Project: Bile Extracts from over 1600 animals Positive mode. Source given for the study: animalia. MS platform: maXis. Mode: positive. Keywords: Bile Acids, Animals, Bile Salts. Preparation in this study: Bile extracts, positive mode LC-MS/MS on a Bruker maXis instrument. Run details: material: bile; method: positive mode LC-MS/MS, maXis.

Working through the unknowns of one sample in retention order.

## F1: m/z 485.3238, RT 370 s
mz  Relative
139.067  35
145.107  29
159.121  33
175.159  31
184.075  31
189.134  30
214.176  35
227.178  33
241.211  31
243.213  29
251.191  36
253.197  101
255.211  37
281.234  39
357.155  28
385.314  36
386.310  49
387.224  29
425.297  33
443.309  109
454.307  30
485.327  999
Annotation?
Ion formula probably C30H45O5+. A better scan would help confirm this.

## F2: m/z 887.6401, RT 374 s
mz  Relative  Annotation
184.077  41
365.292  39
366.272  39
455.309  993  C27H44NaO4+
456.219  22
456.313  340
457.326  79  C27H46NaO4+
473.321  999
474.331  205
475.328  55
496.335  21
Identity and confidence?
Ion formula probably C54H88NaO8+. A better scan would help confirm this. Estimated probability 0.90.
Structure candidates for C27H44O4 [2M+Na]+, most likely first: Calcitetrol, C=C1C(=CC=C2CCCC3(C)C2CCC3C(C)CCC(O)C(C)(C)O)CC(O)CC1O 0.30; C=C1C(=CC=C2CCC(O)C3(C)C2CCC3C(C)CCCC(C)(C)O)CC(O)CC1O 0.09; Chlorogenin, CC1CCC2(OC1)OC1CC3C4CC(O)C5CC(O)CCC5(C)C4CCC3(C)C1C2C 0.03; Gitogenin, CC1CCC2(OC1)OC1CC3C4CCC5CC(O)C(O)CC5(C)C4CCC3(C)C1C2C 0.03; none of these 0.55

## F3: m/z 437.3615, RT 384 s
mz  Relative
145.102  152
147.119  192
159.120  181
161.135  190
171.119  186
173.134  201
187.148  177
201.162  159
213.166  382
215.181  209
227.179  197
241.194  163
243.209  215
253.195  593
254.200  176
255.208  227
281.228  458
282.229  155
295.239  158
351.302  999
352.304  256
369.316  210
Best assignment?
Ion formula probably C27H49O4+. This ion alone may not settle the call. Much of the strong signal is not assigned to this ion.
